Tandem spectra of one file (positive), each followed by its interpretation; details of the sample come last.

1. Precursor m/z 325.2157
107.0858, 9 [C8H11+]
119.0858, 10 [C9H11+]
121.1015, 10 [C9H13+]
157.1014, 17 [C12H13+]
159.1168, 21 [C12H15+]
180.1021, 24
197.1322, 9 [C15H17+]
251.1786, 28
267.1737, 11 [C19H23O+ (loss of C3H6O)]
279.2110, 13 [C21H27+ (loss of CH2O2)]
297.2215, 12 [C21H29O+ (loss of CO)]
307.2044, 18
307.2417, 11
325.2155, 100 [C22H29O2+ (precursor)]
Call: Ion formula C22H29O2+; adduct and structure open. Estimated probability 1.00. Observed at 257 s.

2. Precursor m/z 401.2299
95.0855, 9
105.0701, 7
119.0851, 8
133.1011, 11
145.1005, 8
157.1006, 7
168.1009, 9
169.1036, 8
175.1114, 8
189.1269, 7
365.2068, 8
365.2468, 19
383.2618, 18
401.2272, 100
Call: Fragments with one fitting formula: 133.1011 C10H13+, 119.0851 C9H11+, 105.0701 C8H9+, 95.0855 C7H11+. Observed at 258 s.

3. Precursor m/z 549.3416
155.1451, 3
159.1409, 2
180.1021, 3
227.1533, 4
285.1595, 4
299.1750, 45 [C18H23N2O2+]
300.1830, 100 [C18H24N2O2+•]
301.1866, 9
343.3447, 3
424.2589, 9 [C25H34N3O3+]
425.2664, 14 [C25H35N3O3+•]
462.9843, 3
549.3389, 45 [C32H45N4O4+ (precursor)]
Call: Ion C32H45N4O4+, likely [M+H]+ of C32H44N4O4; structure open. A better scan would help confirm this. Estimated probability 0.80. Observed at 258 s.

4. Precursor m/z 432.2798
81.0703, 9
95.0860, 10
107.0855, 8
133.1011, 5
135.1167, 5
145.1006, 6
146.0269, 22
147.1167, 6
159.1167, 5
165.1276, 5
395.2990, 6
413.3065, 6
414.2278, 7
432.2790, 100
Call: Best ion formula, uncertain: C24H40NaO5+. What was isolated is the M+1 isotope of that ion. Estimated probability 0.61. Observed at 262 s.

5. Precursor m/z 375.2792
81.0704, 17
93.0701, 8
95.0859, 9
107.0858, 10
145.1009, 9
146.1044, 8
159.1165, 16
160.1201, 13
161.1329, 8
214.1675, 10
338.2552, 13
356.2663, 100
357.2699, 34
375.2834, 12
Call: Fragments with one fitting formula: 161.1329 C12H17+, 159.1165 C12H15+, 145.1009 C11H13+, 107.0858 C8H11+, 95.0859 C7H11+, 93.0701 C7H9+, 81.0704 C6H9+. Observed at 263 s.

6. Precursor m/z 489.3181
80.9484, 5
95.0856, 3 [C7H11+]
110.1040, 2
110.9048, 2
135.0914, 2
443.0437, 2
453.3029, 2
471.3092, 22 [C27H44NaO5+ (loss of H2O)]
489.3187, 100 [C27H46NaO6+ (precursor)]
Call: Best ion formula, uncertain: C27H46NaO6+. Estimated probability 0.82. Observed at 264 s.
Ranked candidates for C27H46O6 [M+Na]+: CC(C(O)CCC(C)(C)O)C1CCC2(O)C3CC(=O)C4CC(O)C(O)CC4(C)C3CCC12C (0.07); Baulamycin B, CC(=O)C(C)CC(C)CC(C)CCC(O)CC(O)C(CC(C)C)C(O)c1cc(O)cc(O)c1 (0.04); none of these (0.89)

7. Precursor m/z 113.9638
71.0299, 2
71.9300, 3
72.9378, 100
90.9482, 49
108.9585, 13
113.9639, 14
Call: Probably not a sample metabolite as such: iron adduct ion, FeC2H4NO+. Estimated probability 0.97. Observed at 265 s.

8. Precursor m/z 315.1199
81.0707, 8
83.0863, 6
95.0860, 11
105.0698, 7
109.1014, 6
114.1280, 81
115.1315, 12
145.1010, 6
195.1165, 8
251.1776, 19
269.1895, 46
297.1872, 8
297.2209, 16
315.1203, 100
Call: Best ion formula, uncertain: C16H20NaO5+. Another ion of the same compound would help confirm this. Much of the strong signal is not assigned to this ion. Observed at 266 s.

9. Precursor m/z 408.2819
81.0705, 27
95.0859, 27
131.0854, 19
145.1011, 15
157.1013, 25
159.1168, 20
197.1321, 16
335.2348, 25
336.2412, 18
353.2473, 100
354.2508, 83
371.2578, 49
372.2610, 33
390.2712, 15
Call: Ion C24H39O5+, likely [M+H]+ of C24H38O5; structure open. Class: Steroids and steroid derivatives. What was isolated is the M+1 isotope of that ion. Estimated probability 0.81. Observed at 269 s.

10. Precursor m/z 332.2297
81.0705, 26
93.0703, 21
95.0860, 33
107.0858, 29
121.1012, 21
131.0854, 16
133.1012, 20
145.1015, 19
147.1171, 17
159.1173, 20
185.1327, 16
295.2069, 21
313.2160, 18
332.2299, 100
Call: Best ion formula, uncertain: C21H31O3+. What was isolated is the M+1 isotope of that ion. Estimated probability 0.89. Observed at 269 s.

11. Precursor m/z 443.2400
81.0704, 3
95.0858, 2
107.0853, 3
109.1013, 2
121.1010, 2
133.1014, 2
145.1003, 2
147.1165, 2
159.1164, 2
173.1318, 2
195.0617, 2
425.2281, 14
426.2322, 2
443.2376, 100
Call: Fragments with one fitting formula: 159.1164 C12H15+, 147.1165 C11H15+, 133.1014 C10H13+, 121.1010 C9H13+, 109.1013 C8H13+, 107.0853 C8H11+, 95.0858 C7H11+, 81.0704 C6H9+. Tentative formulas, best first: C21H35N2O8+ 0.17. Observed at 270 s.

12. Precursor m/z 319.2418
95.0858, 7 [C7H11+]
107.0860, 6 [C8H11+]
109.1014, 5 [C8H13+]
121.1013, 6 [C9H13+]
159.1167, 12 [C12H15+]
173.1323, 6 [C13H17+]
185.1321, 6 [C14H17+]
209.1323, 13 [C16H17+]
211.1478, 11 [C16H19+]
223.1478, 19 [C17H19+ (loss of C7H12)]
237.1639, 6 [C18H21+ (loss of C6H10)]
249.1636, 6 [C19H21+ (loss of C5H10)]
263.1791, 14 [C20H23+ (loss of C4H8)]
319.2417, 100 [C24H31+ (precursor)]
Call: Best ion formula, uncertain: C24H31+. Estimated probability 0.77. Observed at 270 s.

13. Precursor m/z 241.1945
95.0860, 6 [C7H11+]
105.0702, 6 [C8H9+]
107.0857, 5 [C8H11+]
119.0857, 5 [C9H11+]
131.0854, 8 [C10H11+]
133.1012, 4 [C10H13+]
145.1011, 13 [C11H13+ (loss of C7H12)]
147.1165, 7 [C11H15+ (loss of C7H10)]
157.1009, 5 [C12H13+ (loss of C6H12)]
159.1169, 6 [C12H15+ (loss of C6H10)]
171.1169, 5 [C13H15+ (loss of C5H10)]
185.1322, 9 [C14H17+ (loss of C4H8)]
199.1476, 6 [C15H19+ (loss of C3H6)]
241.1949, 100 [C18H25+ (precursor)]
Call: Ion C18H25+, likely [M+H-2H2O]+ of C18H28O2; structure open. Estimated probability 0.81. Observed at 271 s.
Ranked candidates: 19 norandrosterone, CC12CCC3C4CCC(O)CC4CCC3C1CCC2=O as [M+H-2H2O]+ (0.21); CC1=C2CCC3C4=C(CCC3C2CC1)CC(O)CC4 as [M+H-H2O]+ (0.08); CC12CCC3C4=C(CCCC4)CCC3C1CCC2=O as [M+H-H2O]+ (0.03); none of these (0.68)

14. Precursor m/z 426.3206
81.0704, 11 [C6H9+]
95.0860, 11 [C7H11+]
107.0858, 10 [C8H11+]
135.1168, 10 [C10H15+]
145.1010, 10 [C11H13+]
147.1168, 13 [C11H15+]
159.1167, 24 [C12H15+]
161.1324, 14 [C12H17+]
173.1325, 12 [C13H17+]
213.1638, 9 [C16H21+]
337.2522, 36 [C24H33O+ (loss of H11NO4)]
355.2629, 100 [C24H35O2+ (loss of H9NO3)]
356.2661, 14
373.2736, 32 [C24H37O3+ (loss of 2 H2O + NH3)]
Call: [M+NH4]+ of C24H40O5, probably Muricholic acid, CC(CCC(=O)O)C1CCC2C3C(O)C(O)C4CC(O)CCC4(C)C3CCC12C. Estimated probability 0.73. Observed at 272 s.
Ranked candidates for C24H40O5 [M+NH4]+: Muricholic acid, CC(CCC(=O)O)C1CCC2C3C(O)C(O)C4CC(O)CCC4(C)C3CCC12C (0.73); CC(CCC(=O)O)C1CCC2C3C(O)CC4CC(O)CCC4(C)C3C(O)CC12C (0.05); none of these (0.22)

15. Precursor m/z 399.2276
81.0705, 5 [C6H9+]
83.0861, 6 [C6H11+]
107.0495, 25 [C7H7O+]
108.0811, 16 [C7H10N+]
126.0912, 8 [C7H12NO+]
150.0913, 17 [C9H12NO+]
159.1169, 5 [C12H15+]
168.1019, 100 [C9H14NO2+]
214.1224, 14 [C14H16NO+]
274.1436, 55 [C16H20NO3+]
275.1752, 18 [C16H23N2O2+]
293.1856, 35 [C16H25N2O3+]
339.2064, 6 [C21H27N2O2+ (loss of C2H4O2)]
399.2275, 11 [C23H31N2O4+ (precursor)]
Call: Ion C23H31N2O4+, likely [M+H]+ of C23H30N2O4; structure open. Estimated probability 0.82. Observed at 275 s.

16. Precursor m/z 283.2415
81.0705, 10 [C6H9+]
95.0860, 10 [C7H11+]
105.0701, 8 [C8H9+]
121.1013, 8 [C9H13+]
133.1012, 6 [C10H13+]
145.1010, 6 [C11H13+]
147.1165, 6 [C11H15+]
159.1167, 12 [C12H15+]
161.1323, 8 [C12H17+]
173.1329, 8 [C13H17+]
187.1481, 8 [C14H19+ (loss of C7H12)]
201.1638, 8 [C15H21+ (loss of C6H10)]
237.1633, 13
283.2416, 100 [C21H31+ (precursor)]
Call: Best ion formula, uncertain: C21H31+. Estimated probability 0.50. Observed at 275 s.

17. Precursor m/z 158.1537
57.0706, 11 [C4H9+]
102.0917, 41 [C5H12NO+ (loss of C4H8)]
103.0952, 1
116.1074, 1
117.0700, 2
125.0027, 1
129.0700, 1
131.0854, 2
144.0936, 1
146.9610, 1
158.1539, 100 [C9H20NO+ (precursor)]
Call: Ion C9H20NO+, likely [M+H]+ of C9H19NO; structure open. A better scan would help confirm this. Estimated probability 0.92. Observed at 276 s.

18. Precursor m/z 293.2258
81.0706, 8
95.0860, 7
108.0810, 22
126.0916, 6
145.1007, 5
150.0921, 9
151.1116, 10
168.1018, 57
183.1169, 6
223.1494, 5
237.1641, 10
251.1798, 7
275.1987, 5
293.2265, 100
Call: Best ion formula, uncertain: C22H29+. Another ion of the same compound would help confirm this. Observed at 277 s.

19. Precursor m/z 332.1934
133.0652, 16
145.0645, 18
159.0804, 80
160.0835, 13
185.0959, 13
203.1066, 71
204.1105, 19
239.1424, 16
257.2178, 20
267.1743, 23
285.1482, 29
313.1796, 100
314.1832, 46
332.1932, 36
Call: [M+H]+ of C20H26O4; a weak lead is 15-Hydroxy-7-oxodehydroabietic acid, CC(C)(O)c1ccc2c(c1)C(=O)CC1C(C)(C(=O)O)CCCC21C or something close to it. Class: Prenol lipids. What was isolated is the M+1 isotope of that ion. Estimated probability 0.67. Observed at 277 s.

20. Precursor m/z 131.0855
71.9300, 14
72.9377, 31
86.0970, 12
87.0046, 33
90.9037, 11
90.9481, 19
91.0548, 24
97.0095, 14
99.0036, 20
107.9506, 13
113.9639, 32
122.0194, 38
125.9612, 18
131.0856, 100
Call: Fragments with one fitting formula: 91.0548 C7H7+. Observed at 277 s.

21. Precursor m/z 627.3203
83.0861, 7 [C6H11+]
108.0808, 10 [C7H10N+]
126.0913, 17 [C7H12NO+]
150.0913, 100 [C9H12NO+]
166.0684, 24 [C9H12NS+]
168.0475, 17 [C8H10NOS+]
168.1017, 17 [C9H14NO2+]
180.1011, 4
210.0581, 27 [C10H12NO2S+]
233.1651, 14 [C14H21N2O+]
275.1753, 74 [C16H23N2O2+]
291.1515, 7
293.1859, 34 [C16H25N2O3+]
335.1425, 21
Call: Best ion formula, uncertain: C33H47N4O6S+. Estimated probability 0.81. Observed at 278 s.

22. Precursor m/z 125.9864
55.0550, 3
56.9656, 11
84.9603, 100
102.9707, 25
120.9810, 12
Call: Probably not a sample metabolite as such: calcium adduct ion, CaC3H4NO2+. Estimated probability 0.65. Observed at 279 s.

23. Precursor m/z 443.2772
69.0705, 8 [C5H9+]
93.0704, 9 [C7H9+]
95.0859, 19 [C7H11+]
107.0859, 8 [C8H11+]
109.1017, 8 [C8H13+]
121.1019, 9 [C9H13+]
145.1015, 8 [C11H13+]
159.1166, 8 [C12H15+]
169.1005, 7 [C13H13+]
213.1606, 8
269.1898, 7 [C19H25O+]
407.2537, 9
425.2628, 34
443.2773, 100 [C27H39O5+ (precursor)]
Call: Best ion formula, uncertain: C27H39O5+. A better scan would help confirm this. Estimated probability 0.74. Observed at 281 s.

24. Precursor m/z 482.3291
75.0269, 100 [C3H7S+]
92.0534, 27 [C3H10NS+]
147.1167, 3
159.1168, 3
161.1324, 4 [C12H17+]
173.1323, 3
174.0944, 4
199.1483, 3
319.2413, 3
337.2518, 8 [C24H33O+]
428.2981, 9 [C27H42NOS+ (loss of 3 H2O)]
434.3248, 4
446.3080, 11 [C27H44NO2S+ (loss of 2 H2O)]
464.3178, 3
Call: Tentatively CSCCNC(=O)CCC(C)C1CCC2C3C(O)C(O)C4CC(O)CCC4(C)C3CCC12C (C27H47NO4S, [M+H]+). Estimated probability 0.57. Observed at 282 s.
Ranked candidates for C27H47NO4S [M+H]+: CSCCNC(=O)CCC(C)C1CCC2C3C(O)C(O)C4CC(O)CCC4(C)C3CCC12C (0.57); CSCCNC(=O)CCC(C)C1CCC2C3C(O)CC4CC(O)CCC4(C)C3CC(O)C12C (0.17); none of these (0.26)

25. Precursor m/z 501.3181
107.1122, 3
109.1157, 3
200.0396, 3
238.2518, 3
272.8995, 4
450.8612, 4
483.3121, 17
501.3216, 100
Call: Best ion formula, uncertain: C28H46NaO6+. A better scan would help confirm this. Observed at 283 s.

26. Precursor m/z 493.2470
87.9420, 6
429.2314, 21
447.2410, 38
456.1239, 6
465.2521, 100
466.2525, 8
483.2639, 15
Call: Mass differences fit CO to 465.2521, CH2O2 to 447.2410, CH2O2 + H2O to 429.2314. Tentative formulas, best first: C23H41O9S+ 0.09. Observed at 283 s.

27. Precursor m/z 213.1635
88.0763, 16
113.8413, 7
129.0697, 10 [C10H9+ (loss of C6H12)]
135.0437, 9
140.1198, 7
143.0863, 8 [C11H11+ (loss of C5H10)]
157.1010, 28 [C12H13+ (loss of C4H8)]
165.0313, 7
171.1168, 10 [C13H15+ (loss of C3H6)]
213.1637, 100 [C16H21+ (precursor)]
Call: Best ion formula, uncertain: C16H21+. May be an in-source fragment. Estimated probability 0.88. Observed at 284 s.

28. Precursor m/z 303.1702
67.0547, 5 [C5H7+]
74.9331, 5
95.0858, 8 [C7H11+]
105.0706, 6 [C8H9+]
121.1012, 7 [C9H13+]
124.0758, 29 [C7H10NO+]
131.0858, 5 [C10H11+]
145.1007, 8 [C11H13+]
180.1018, 100 [C10H14NO2+]
285.2214, 7
293.1700, 5
303.1698, 95 [C17H23N2O3+ (precursor)]
Call: Best ion formula, uncertain: C17H23N2O3+. Estimated probability 0.53. Observed at 287 s.

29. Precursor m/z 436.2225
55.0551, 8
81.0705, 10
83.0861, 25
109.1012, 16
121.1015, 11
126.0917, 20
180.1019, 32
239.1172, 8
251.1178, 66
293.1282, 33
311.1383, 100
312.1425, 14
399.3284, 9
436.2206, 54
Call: Tentative formulas, best first: C25H30N3O4+ 0.83; C21H36NNaO5P+ 0.10. The first would be C25H29N3O4 as [M+H]+. Under C25H30N3O4+: peaks explained: 311.1383 C18H19N2O3+, 293.1282 C18H17N2O2+, 251.1178 C16H15N2O+, 239.1172 C15H15N2O+, 180.1019 C10H14NO2+, 126.0917 C7H12NO+, 121.1015 C9H13+, 109.1012 C8H13+, 83.0861 C6H11+, 81.0705 C6H9+, 55.0551 C4H7+. Observed at 288 s.

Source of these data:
Organism or sample type: Rattus norvegicus
MS platform: Q Exactive
Run details: treatment: control diet; latitude and longitude as deposited: 42.06 N, 87.67 W; extract: methanol-water methanol-water (1:1); material: feces; time: time point 3; strain: Sprague Dawley; method: C18 reverse phase, positive mode, Q Exactive; sleep: ad libitum
Data set: ONR Primary - Stool and Plasma
Tags: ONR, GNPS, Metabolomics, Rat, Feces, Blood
